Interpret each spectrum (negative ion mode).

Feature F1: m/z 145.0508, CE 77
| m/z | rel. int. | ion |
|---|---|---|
| 40.703 | 31 |  |
| 52.564 | 30 |  |
| 63.248 | 28 |  |
| 83.050 | 85 | C5H7O- (CH2O3 lost) |
| 101.061 | 100 | C5H9O2- (CO2 lost) |
| 116.447 | 31 |  |
| 136.546 | 31 |  |
| 145.051 | 45 | precursor |
-> The ion is C6H9O4-. Class: Fatty Acyls. It comes off at 11.9 min.

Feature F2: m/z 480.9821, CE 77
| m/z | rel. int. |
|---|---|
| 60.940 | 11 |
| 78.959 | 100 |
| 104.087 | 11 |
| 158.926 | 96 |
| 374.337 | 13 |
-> [M-H]- of C10H17N2O14P3; probably TTP, Cc1cn(C2CC(O)C(COP(=O)(O)OP(=O)(O)OP(=O)(O)O)O2)c(=O)[nH]c1=O or a near isomer. Some main peaks are unassigned, so the spectrum may be mixed. It comes off at 13.4 min.

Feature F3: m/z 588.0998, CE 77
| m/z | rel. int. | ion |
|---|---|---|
| 78.959 | 100 | O3P- |
| 96.970 | 11 | H2O4P- |
| 158.926 | 11 |  |
| 195.006 | 14 | C5H8O6P- |
| 239.991 | 7 | C5H7NO8P- |
| 266.044 | 8 | C8H13NO7P- |
| 272.155 | 6 |  |
| 303.076 | 6 | C11H16N2O6P- |
| 321.049 | 19 | C10H14N2O8P- |
-> Tentatively TDP-Fuc-4-Nac, CC(=O)NC1C(C)OC(OP(=O)(O)OP(=O)(O)OCC2OC(n3cc(C)c(=O)[nH]c3=O)CC2O)C(O)C1O or a related isomer (C18H29N3O15P2, [M-H]-). It comes off at 10.5 min.
Candidates for C18H29N3O15P2 [M-H]-, with the chance of each: TDP-Fuc-4-Nac, CC(=O)NC1C(C)OC(OP(=O)(O)OP(=O)(O)OCC2OC(n3cc(C)c(=O)[nH]c3=O)CC2O)C(O)C1O 0.19; CC(=O)NC1C(O)C(C)OC(OP(=O)(O)OP(=O)(O)OCC2OC(n3cc(C)c(=O)[nH]c3=O)CC2O)C1O 0.09; none of these 0.72

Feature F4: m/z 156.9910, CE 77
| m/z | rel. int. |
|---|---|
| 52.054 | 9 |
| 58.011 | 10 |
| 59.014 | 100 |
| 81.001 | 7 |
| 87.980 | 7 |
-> Neutral losses: H3PO4 to 59.014. Formula: undetermined. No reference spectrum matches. It comes off at 14.6 min.

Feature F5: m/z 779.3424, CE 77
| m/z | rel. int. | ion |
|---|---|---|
| 127.002 | 17 | C3HN3O3-• |
| 128.071 | 21 | C6H10NO2- |
| 189.089 | 100 |  |
| 210.949 | 18 |  |
| 371.157 | 29 |  |
| 389.169 | 63 |  |
-> Best ion formula, uncertain: C30H51N8O16-. It comes off at 14.0 min.

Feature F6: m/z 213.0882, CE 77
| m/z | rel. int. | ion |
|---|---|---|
| 54.329 | 15 |  |
| 58.186 | 14 |  |
| 66.674 | 13 |  |
| 98.025 | 100 | C4H4NO2- (C5H9NO2 lost) |
| 112.510 | 13 |  |
| 151.088 | 53 | C8H11N2O- (CH2O3 lost) |
| 169.098 | 19 | C8H13N2O2- (CO2 lost) |
-> C9H13N2O4-; most likely C9H14N2O4 as [M-H]-. No structure assigned. It comes off at 12.5 min.
Candidates for C9H14N2O4 [M-H]-, with the chance of each: 5-amino-2-(2,5-dioxopyrrolidin-1-yl)pentanoic acid, NCCCC(C(=O)O)N1C(=O)CCC1=O 0.29; 4-oxo-4-[(2-oxopiperidin-3-yl)amino]butanoic acid, O=C(O)CCC(=O)NC1CCCNC1=O 0.16; 5-amino-2-[[(E)-4-oxobut-2-enoyl]amino]pentanoic acid, NCCCC(NC(=O)C=CC=O)C(=O)O 0.05; none of these 0.50

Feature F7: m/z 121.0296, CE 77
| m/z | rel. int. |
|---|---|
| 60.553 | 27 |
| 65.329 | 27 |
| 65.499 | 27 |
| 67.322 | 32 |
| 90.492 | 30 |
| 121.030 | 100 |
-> The ion is C7H5O2-. A better scan would help confirm this. It comes off at 13.6 min.

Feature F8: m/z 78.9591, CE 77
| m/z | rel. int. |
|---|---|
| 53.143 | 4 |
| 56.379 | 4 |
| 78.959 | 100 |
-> Best ion formula, uncertain: CClO2-. A better scan would help confirm this. It comes off at 13.0 min.

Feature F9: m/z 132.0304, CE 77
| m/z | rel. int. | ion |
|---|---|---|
| 45.472 | 21 |  |
| 63.407 | 16 |  |
| 77.631 | 18 |  |
| 88.041 | 100 | C3H6NO2- (CO2 lost) |
| 114.349 | 17 |  |
| 115.004 | 39 | C4H3O4- (NH3 lost) |
| 132.031 | 44 | precursor |
-> Best structure, with high confidence: Aspartic acid, NC(CC(=O)O)C(=O)O (C4H7NO4, [M-H]-). Class: Carboxylic acids and derivatives. It comes off at 11.8 min.
Candidates for C4H7NO4 [M-H]-, with the chance of each: Aspartic acid, NC(CC(=O)O)C(=O)O 0.96; none of these 0.04

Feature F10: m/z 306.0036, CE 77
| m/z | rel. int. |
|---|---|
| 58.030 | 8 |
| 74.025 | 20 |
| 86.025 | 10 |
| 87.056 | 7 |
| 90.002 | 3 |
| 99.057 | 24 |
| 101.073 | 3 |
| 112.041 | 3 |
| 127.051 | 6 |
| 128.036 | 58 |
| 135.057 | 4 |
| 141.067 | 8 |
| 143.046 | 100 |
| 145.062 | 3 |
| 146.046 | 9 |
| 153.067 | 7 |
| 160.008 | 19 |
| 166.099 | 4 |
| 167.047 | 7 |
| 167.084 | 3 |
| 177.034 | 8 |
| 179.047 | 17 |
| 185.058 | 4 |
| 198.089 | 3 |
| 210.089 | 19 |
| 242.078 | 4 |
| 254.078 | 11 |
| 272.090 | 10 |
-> Tentative formulas, best first: C8H8N3O8S- (score 0.93, explains 64%). The first would be C8H9N3O8S as [M-H]-. If C8H8N3O8S-: peaks explained: 167.047 C7H7N2O3-, 160.008 C5H6NO3S-, 146.046 C5H8NO4-, 143.046 C5H7N2O3-, 128.036 C5H6NO3-, 127.051 C5H7N2O2-, 86.025 C3H4NO2-, 74.025 C2H4NO2-, 58.030 C2H4NO-. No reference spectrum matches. The spectrum may be mixed. It comes off at 11.2 min.

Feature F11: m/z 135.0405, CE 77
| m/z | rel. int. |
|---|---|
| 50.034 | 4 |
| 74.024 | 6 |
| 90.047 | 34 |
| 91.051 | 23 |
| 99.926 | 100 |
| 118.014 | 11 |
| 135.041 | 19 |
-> Formula: undetermined. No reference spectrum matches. The spectrum may be mixed. It comes off at 11.6 min.

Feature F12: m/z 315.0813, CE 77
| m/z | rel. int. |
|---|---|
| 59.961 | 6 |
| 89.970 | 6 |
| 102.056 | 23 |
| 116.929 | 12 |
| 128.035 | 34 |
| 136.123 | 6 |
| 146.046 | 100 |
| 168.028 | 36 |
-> Formula: undetermined. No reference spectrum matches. It comes off at 11.5 min.

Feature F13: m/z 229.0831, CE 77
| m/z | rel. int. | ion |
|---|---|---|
| 53.056 | 32 |  |
| 96.970 | 39 |  |
| 113.072 | 100 | C5H9N2O- (C4H4O4 lost) |
| 114.056 | 38 | C5H8NO2- (C4H5NO3 lost) |
| 135.874 | 42 |  |
| 229.084 | 34 | precursor |
-> Best ion formula, uncertain: C9H13N2O5-. Class: Carboxylic acids and derivatives. It comes off at 12.4 min.

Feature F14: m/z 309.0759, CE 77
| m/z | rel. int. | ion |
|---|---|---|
| 87.028 | 34 | C4H7S- |
| 94.116 | 35 |  |
| 99.057 | 34 | C4H7N2O- |
| 109.977 | 29 |  |
| 128.036 | 66 | C5H6NO3- (C5H11NO4S lost) |
| 143.046 | 100 | C5H7N2O3- (C5H10O4S lost) |
| 144.050 | 57 | C6H10NOS- (C4H7NO6 lost) |
| 191.197 | 32 |  |
| 214.864 | 30 |  |
-> Best ion formula, uncertain: C10H17N2O7S-. This ion alone may not settle the call. It comes off at 11.3 min.

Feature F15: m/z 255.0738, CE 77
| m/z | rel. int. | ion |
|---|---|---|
| 74.059 | 20 |  |
| 102.057 | 21 | C4H8NO2- (C5H3N3O3 lost) |
| 128.036 | 100 | C5H6NO3- (C4H5N3O2 lost) |
| 146.046 | 53 | C5H8NO4- (C4H3N3O lost) |
| 196.033 | 20 |  |
| 205.225 | 23 |  |
-> Best ion formula, uncertain: C9H11N4O5-. The spectrum may be mixed. It comes off at 13.1 min.

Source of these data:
Organism: Escherichia coli
Instrument: Thermo Orbitrap Exploris 240
Preparation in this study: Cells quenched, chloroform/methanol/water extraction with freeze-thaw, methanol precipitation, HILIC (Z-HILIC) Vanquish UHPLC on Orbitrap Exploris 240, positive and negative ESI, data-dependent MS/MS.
Sample metadata: strain: clinical isolate; time: 2 h; treatment: untreated growth control; material: bacterial cell pellet; timepoint: 2h
Study: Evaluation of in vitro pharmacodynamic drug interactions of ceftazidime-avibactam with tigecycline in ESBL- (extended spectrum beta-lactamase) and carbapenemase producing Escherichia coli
